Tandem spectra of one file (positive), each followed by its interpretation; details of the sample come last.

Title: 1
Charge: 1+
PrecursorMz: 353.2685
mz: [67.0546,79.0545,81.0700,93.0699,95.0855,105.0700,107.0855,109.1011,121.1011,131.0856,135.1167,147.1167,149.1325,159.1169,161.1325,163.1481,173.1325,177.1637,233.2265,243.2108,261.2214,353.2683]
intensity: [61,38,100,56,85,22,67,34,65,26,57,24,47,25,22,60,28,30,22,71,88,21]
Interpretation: Tentatively the lipid MG 18:3 (C21H36O4, [M+H]+). (p = 0.57). Retention time: 337 s.
Annotated peaks: 353.2683 = C21H37O4+ precursor; 261.2214 = C18H29O+ (C3H8O3 lost); 243.2108 = C18H27+; 233.2265 = C17H29+; 177.1637 = C13H21+; 173.1325 = C13H17+; 163.1481 = C12H19+; 161.1325 = C12H17+; 159.1169 = C12H15+; 149.1325 = C11H17+; 147.1167 = C11H15+; 135.1167 = C10H15+; 131.0856 = C10H11+; 121.1011 = C9H13+; 109.1011 = C8H13+; 107.0855 = C8H11+; 105.0700 = C8H9+; 95.0855 = C7H11+; 93.0699 = C7H9+; 81.0700 = C6H9+; 79.0545 = C6H7+; 67.0546 = C5H7+

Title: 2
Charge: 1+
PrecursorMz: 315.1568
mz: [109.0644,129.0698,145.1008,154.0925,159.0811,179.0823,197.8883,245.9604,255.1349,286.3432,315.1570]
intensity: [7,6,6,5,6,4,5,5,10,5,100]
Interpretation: Tentative composition C17H24NaO4+. (p = 0.88). Retention time: 285 s.
Possible structures for C17H24O4 [M+Na]+ (probability): acetylvalerenolic acid, CC(=O)OC1CC(C)=C2C(C=C(C)C(=O)O)CCC(C)C21, p=0.22; CC(=O)OC1CC2C(C=C(C)CCC=C1C)OC(=O)C2C, p=0.10; isotrichodermin, CC(=O)OC1CC2(C)C3(C)CCC(C)=CC3OC1C21CO1, p=0.08; CC(=O)OC1CC=C(C)CCC2C(C=C1C)OC(=O)C2C, p=0.03; not listed, p=0.57
Annotated peaks: 315.1570 = C17H24NaO4+ precursor; 255.1349 = C15H20NaO2+ (C2H4O2 lost); 159.0811 = C11H11O+; 145.1008 = C11H13+; 129.0698 = C10H9+; 109.0644 = C7H9O+

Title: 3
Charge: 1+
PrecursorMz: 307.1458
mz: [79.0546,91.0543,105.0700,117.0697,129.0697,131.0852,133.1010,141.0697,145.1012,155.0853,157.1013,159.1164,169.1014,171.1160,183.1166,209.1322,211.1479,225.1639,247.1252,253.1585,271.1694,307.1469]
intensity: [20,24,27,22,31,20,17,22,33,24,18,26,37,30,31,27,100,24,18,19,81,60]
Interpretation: Tentative composition C18H24ClO2+. (p = 0.54). Retention time: 325 s.
Annotated peaks: 307.1469 = C18H24ClO2+ precursor; 271.1694 = C18H23O2+ (HCl lost); 253.1585 = C18H21O+ (H3ClO lost); 247.1252 = C16H20Cl+ (C2H4O2 lost); 225.1639 = C17H21+ (CH3ClO2 lost); 211.1479 = C16H19+ (C2H5ClO2 lost); 209.1322 = C16H17+ (C2H7ClO2 lost); 183.1166 = C14H15+; 171.1160 = C13H15+; 169.1014 = C13H13+; 159.1164 = C12H15+; 157.1013 = C12H13+; 155.0853 = C12H11+; 145.1012 = C11H13+; 141.0697 = C11H9+; 133.1010 = C10H13+; 131.0852 = C10H11+; 129.0697 = C10H9+; 117.0697 = C9H9+; 105.0700 = C8H9+; 91.0543 = C7H7+; 79.0546 = C6H7+

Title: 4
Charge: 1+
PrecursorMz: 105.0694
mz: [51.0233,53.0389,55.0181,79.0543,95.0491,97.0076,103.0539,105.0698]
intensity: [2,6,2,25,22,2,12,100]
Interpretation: Composition C8H9+; not identified further. Retention time: 266 s.

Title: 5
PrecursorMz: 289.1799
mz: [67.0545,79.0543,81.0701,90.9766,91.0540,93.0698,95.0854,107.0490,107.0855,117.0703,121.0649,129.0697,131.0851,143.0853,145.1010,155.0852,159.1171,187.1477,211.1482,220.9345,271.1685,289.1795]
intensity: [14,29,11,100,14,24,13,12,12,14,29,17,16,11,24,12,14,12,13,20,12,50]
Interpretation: Composition C18H25O3+; not identified further. (p = 0.98). Retention time: 290 s.
Annotated peaks: 289.1795 = C18H25O3+ precursor; 271.1685 = C18H23O2+ (H2O lost); 211.1482 = C16H19+ (C2H6O3 lost); 187.1477 = C14H19+; 159.1171 = C12H15+; 155.0852 = C12H11+; 145.1010 = C11H13+; 143.0853 = C11H11+; 131.0851 = C10H11+; 129.0697 = C10H9+; 121.0649 = C8H9O+; 117.0703 = C9H9+; 107.0855 = C8H11+; 107.0490 = C7H7O+; 95.0854 = C7H11+; 93.0698 = C7H9+; 91.0540 = C7H7+; 81.0701 = C6H9+; 79.0543 = C6H7+; 67.0545 = C5H7+

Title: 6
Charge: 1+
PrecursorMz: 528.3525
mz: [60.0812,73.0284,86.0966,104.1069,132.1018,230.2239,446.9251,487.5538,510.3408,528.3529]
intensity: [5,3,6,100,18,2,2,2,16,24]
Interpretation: Tentatively the lipid LDGTS 18:3;O2 (C28H49NO8, [M+H]+). A better scan would help confirm this. (p = 0.69). Retention time: 312 s.
Annotated peaks: 528.3529 = C28H50NO8+ precursor; 510.3408 = C28H48NO7+ (H2O lost); 132.1018 = C6H14NO2+; 104.1069 = C5H14NO+; 86.0966 = C5H12N+; 60.0812 = C3H10N+

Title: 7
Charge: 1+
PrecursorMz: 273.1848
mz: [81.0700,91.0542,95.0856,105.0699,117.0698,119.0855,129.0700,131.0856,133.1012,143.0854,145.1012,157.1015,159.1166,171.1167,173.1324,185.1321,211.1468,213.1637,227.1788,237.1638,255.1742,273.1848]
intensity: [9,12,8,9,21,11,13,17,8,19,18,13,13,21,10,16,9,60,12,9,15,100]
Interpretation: Tentatively the lipid FA 18:5;O (C18H26O3, [M+H-H2O]+). (p = 0.51). Retention time: 333 s.
Annotated peaks: 273.1848 = C18H25O2+ precursor; 255.1742 = C18H23O+ (H2O lost); 237.1638 = C18H21+ (2 H2O lost); 227.1788 = C17H23+ (CH2O2 lost); 213.1637 = C16H21+ (C2H4O2 lost); 185.1321 = C14H17+ (C4H8O2 lost); 173.1324 = C13H17+; 171.1167 = C13H15+; 159.1166 = C12H15+; 157.1015 = C12H13+; 145.1012 = C11H13+; 143.0854 = C11H11+; 133.1012 = C10H13+; 131.0856 = C10H11+; 129.0700 = C10H9+; 119.0855 = C9H11+; 117.0698 = C9H9+; 105.0699 = C8H9+; 95.0856 = C7H11+; 91.0542 = C7H7+; 81.0700 = C6H9+

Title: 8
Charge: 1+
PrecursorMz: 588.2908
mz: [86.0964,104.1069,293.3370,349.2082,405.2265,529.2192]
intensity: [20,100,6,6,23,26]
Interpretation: Low-mass fragments fit 104.1069 C5H14NO+, 86.0964 C5H12N+. Possible markers: 104.1069 (choline), 86.0964 (leucine or isoleucine immonium). Formula candidates: C30H42N3O9+, score 0.22. Retention time: 276 s.

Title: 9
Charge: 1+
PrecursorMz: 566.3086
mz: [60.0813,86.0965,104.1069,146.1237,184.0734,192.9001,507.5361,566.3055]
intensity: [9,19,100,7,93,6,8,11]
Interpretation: Tentative composition C26H49NO10P+. (p = 0.63). Retention time: 277 s.
Annotated peaks: 566.3055 = C26H49NO10P+ precursor; 184.0734 = C5H15NO4P+; 104.1069 = C5H14NO+; 86.0965 = C5H12N+; 60.0813 = C3H10N+

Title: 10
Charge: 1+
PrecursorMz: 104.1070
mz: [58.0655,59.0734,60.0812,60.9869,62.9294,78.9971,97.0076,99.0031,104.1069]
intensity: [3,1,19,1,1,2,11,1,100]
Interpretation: [M]+ of C5H14NO; probably Choline, C[N+](C)(C)CCO or a near isomer. Likely class: Organonitrogen compounds. (p = 0.75). Retention time: 275 s.
Possible structures for C5H14NO [M]+ (probability): Choline, C[N+](C)(C)CCO, p=0.50; not listed, p=0.50
Annotated peaks: 104.1069 = C5H14NO+ precursor; 60.0812 = C3H10N+ (C2H4O lost); 58.0655 = C3H8N+ (C2H6O lost)

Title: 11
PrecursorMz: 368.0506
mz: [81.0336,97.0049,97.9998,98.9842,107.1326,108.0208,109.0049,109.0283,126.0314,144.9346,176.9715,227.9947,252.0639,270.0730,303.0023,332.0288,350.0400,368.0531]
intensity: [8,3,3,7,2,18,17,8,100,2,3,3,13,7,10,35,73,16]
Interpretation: Precursor loses H2O to 350.0400, 2 H2O to 332.0288. Formula candidates: C10H20KNO9P+, score 0.86. The first would be C10H20NO9P as [M+K]+. If C10H20KNO9P+: main product ions: 350.0400 C10H18KNO8P+, 332.0288 C10H16KNO7P+, 303.0023 C9H13KO7P+, 252.0639 C8H15NO6P+, 109.0283 C6H5O2+, 81.0336 C5H5O+. Retention time: 295 s.

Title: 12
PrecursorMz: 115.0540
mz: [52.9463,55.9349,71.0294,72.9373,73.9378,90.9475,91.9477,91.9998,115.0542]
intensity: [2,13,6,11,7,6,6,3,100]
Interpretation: Likely inorganic or metal-containing ion. A better scan would help confirm this. (p = 0.78). Retention time: 265 s.

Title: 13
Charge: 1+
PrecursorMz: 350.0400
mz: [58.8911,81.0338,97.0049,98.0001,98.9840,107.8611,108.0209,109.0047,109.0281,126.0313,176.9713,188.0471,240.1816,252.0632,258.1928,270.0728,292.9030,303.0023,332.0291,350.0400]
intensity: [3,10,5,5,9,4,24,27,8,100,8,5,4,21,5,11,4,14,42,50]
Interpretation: Precursor loses H2O to 332.0291, HPO3 to 270.0728, H3PO4 to 252.0632. Low-mass fragments fit 109.0281 C6H5O2+, 81.0338 C5H5O+. Formula candidates: C14H14ClNNaO6+, score 0.49. Retention time: 299 s.

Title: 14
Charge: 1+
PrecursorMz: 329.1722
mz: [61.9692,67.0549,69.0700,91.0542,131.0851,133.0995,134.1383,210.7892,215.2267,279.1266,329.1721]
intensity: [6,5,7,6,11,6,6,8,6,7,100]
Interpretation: Tentative composition C18H26NaO4+. (p = 0.72). Retention time: 300 s.
Annotated peaks: 329.1721 = C18H26NaO4+ precursor; 131.0851 = C10H11+; 91.0542 = C7H7+; 69.0700 = C5H9+; 67.0549 = C5H7+

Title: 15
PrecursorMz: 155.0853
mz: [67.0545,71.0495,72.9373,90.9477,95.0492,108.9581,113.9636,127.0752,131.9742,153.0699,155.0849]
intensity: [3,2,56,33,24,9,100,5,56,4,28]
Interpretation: Tentative composition C12H11+. May be an in-source fragment. Much of the strong signal is not assigned to this ion. Retention time: 266 s.

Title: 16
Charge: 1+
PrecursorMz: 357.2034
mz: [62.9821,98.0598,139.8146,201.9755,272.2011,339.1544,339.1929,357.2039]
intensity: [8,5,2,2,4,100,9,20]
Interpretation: Tentative composition C20H30NaO4+. A better scan would help confirm this. Much of the strong signal is not assigned to this ion. Retention time: 303 s.

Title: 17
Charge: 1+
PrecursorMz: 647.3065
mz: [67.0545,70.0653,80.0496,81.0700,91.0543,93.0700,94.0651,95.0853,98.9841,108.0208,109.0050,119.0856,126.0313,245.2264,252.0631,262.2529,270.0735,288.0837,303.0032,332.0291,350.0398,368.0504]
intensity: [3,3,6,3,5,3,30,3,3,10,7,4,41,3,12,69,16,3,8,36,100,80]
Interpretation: Low-mass fragments fit 94.0651 C6H8N+, 80.0496 C5H6N+. Retention time: 298 s.

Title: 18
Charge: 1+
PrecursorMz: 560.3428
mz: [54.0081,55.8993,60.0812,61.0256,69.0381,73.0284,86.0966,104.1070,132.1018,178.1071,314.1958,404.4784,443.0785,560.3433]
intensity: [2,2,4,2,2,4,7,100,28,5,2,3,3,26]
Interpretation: Formula candidates: C28H50NO10+, score 0.81. If C28H50NO10+: main product ions: 178.1071 C7H16NO4+, 73.0284 C3H5O2+. Retention time: 280 s.

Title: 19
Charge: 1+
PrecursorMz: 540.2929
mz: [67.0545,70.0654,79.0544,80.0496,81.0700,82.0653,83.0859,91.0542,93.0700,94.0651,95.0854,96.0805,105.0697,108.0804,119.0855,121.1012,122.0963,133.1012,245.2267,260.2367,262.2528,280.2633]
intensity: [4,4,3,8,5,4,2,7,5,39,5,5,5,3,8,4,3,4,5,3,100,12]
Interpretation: Tentative composition C24H47NO10P+. (p = 0.78). Retention time: 309 s.
Annotated peaks: 280.2633 = C18H34NO+; 262.2528 = C18H32N+; 245.2267 = C18H29+; 133.1012 = C10H13+; 119.0855 = C9H11+; 105.0697 = C8H9+; 96.0805 = C6H10N+; 95.0854 = C7H11+; 94.0651 = C6H8N+; 93.0700 = C7H9+; 91.0542 = C7H7+; 82.0653 = C5H8N+; 81.0700 = C6H9+; 80.0496 = C5H6N+; 70.0654 = C4H8N+; 67.0545 = C5H7+

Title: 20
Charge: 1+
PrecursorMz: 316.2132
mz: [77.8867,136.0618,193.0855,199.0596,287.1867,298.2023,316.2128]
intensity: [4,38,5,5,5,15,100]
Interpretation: Precursor loses H2O to 298.2023. Formula candidates: C17H26N5O+, score 0.85. The first would be C17H25N5O as [M+H]+. If C17H26N5O+: assigned ions: 298.2023 C17H24N5+, 287.1867 C16H23N4O+, 136.0618 C5H6N5+. Retention time: 262 s.

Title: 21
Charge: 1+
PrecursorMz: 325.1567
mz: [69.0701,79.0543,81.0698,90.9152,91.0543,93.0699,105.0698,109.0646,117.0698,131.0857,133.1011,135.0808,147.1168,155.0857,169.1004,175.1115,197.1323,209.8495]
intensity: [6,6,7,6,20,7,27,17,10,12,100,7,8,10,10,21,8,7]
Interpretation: C19H21N2O3+; most likely C19H20N2O3 as [M+H]+. No structure assigned. (p = 0.73). Retention time: 277 s.
Annotated peaks: 197.1323 = C15H17+; 175.1115 = C12H15O+; 169.1004 = C13H13+; 155.0857 = C12H11+; 147.1168 = C11H15+; 135.0808 = C9H11O+; 133.1011 = C10H13+; 131.0857 = C10H11+; 117.0698 = C9H9+; 109.0646 = C7H9O+; 105.0698 = C8H9+; 93.0699 = C7H9+; 91.0543 = C7H7+; 81.0698 = C6H9+; 79.0543 = C6H7+; 69.0701 = C5H9+

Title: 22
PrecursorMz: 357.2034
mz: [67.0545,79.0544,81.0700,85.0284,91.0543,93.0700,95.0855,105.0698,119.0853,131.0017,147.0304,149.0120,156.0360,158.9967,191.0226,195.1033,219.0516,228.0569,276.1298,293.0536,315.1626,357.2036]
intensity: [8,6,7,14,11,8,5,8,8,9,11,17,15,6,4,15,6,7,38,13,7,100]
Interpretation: Tentative composition C17H29N2O6+. A better scan would help confirm this. Retention time: 326 s.

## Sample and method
Source given for the study: environmental samples
Acquired on: Q Exactive
Method: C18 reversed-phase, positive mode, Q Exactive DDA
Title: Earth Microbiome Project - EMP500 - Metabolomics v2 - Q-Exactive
